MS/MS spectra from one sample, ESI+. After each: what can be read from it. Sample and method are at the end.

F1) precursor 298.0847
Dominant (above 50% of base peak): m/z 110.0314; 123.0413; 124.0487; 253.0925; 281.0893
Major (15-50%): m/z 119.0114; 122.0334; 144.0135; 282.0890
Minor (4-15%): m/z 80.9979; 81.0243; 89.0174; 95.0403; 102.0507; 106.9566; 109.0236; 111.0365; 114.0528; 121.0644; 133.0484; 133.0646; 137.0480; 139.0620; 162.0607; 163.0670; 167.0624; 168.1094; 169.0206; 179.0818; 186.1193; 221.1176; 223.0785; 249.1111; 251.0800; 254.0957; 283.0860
Small ions: 121.0644 C8H9O+. Eluted at 1.1 min.

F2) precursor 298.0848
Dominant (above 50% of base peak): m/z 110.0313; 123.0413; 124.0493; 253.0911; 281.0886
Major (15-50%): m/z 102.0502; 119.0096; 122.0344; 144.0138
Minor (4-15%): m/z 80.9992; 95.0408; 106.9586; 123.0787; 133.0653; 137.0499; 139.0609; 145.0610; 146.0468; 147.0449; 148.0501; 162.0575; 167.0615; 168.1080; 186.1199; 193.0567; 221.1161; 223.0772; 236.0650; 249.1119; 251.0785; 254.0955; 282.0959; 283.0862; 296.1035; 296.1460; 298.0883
Small ions: 148.0501 C7H6N3O+, 122.0344 C5H4N3O+. Eluted at 1.1 min.

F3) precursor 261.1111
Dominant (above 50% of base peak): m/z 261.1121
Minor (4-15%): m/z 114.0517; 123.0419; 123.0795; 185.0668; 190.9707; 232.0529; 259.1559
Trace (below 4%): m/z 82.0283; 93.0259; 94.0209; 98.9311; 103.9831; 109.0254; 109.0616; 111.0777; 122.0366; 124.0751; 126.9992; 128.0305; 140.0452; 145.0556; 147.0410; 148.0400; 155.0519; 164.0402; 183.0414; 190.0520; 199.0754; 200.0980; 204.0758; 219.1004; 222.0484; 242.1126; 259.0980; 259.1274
Mass differences fit C2H2O to 219.1004. Small ions: 140.0452 C5H6N3O2+, 82.0283 C4H4NO+. Eluted at 0.8 min.

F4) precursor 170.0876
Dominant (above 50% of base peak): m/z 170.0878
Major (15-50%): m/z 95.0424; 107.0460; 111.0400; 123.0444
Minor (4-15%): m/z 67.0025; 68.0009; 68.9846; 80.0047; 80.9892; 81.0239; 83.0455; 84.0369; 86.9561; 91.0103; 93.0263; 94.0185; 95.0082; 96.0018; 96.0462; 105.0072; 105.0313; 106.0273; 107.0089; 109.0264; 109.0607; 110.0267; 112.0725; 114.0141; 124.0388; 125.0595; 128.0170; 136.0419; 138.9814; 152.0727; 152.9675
No confident match or formula. Eluted at 0.6 min.

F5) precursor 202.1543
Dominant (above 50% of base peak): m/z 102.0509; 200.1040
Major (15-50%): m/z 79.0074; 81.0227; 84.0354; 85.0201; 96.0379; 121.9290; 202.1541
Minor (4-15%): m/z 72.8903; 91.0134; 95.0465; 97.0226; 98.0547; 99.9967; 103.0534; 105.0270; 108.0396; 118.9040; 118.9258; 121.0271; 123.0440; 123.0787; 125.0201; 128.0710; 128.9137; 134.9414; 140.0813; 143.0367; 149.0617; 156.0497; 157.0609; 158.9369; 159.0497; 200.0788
Small ions: 128.0710 C6H10NO2+. Eluted at 0.9 min.

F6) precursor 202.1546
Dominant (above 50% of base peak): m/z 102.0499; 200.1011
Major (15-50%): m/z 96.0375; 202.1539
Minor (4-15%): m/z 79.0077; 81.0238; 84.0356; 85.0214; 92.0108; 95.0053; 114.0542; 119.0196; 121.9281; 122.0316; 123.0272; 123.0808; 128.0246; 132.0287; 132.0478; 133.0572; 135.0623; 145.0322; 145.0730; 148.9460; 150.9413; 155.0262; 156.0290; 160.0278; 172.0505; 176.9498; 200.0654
Not annotated. Eluted at 0.8 min.

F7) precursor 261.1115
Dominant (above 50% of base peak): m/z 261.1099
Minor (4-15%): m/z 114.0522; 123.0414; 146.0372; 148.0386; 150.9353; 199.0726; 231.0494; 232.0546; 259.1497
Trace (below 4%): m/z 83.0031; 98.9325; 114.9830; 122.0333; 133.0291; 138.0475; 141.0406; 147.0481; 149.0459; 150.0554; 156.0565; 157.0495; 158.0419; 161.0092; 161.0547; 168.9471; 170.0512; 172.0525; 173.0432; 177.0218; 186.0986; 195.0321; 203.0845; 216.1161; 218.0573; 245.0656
Small ions: 157.0495 C7H9O4+, 149.0459 C6H5N4O+. Eluted at 0.7 min.

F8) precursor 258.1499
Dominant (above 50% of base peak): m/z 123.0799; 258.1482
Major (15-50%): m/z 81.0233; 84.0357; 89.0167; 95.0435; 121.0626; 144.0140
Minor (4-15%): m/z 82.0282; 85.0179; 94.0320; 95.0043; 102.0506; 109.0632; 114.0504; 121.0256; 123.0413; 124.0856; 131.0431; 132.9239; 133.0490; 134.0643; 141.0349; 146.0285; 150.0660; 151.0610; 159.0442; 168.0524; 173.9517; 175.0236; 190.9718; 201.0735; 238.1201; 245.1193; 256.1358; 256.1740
Small ions: 82.0282 C4H4NO+. Eluted at 0.9 min.

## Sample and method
Organism or sample type: Pseudo-nitzschia multistriata
Mass spectrometer: impact HD
Study design: and exo-metabolomes of different Pseudo-nitzschia multistriata diatom strains were profiled by LC-MS/MS. Cell pellets (endometabolome) and culture medium extracts (exometabolome) from many strains were analysed, together with medium blanks and QC runs.
Extract: methanol; C18 solid phase extraction
Material: culture supernatant (exometabolome)
Dataset: Pseudo-nitzschia multistriata
MassIVE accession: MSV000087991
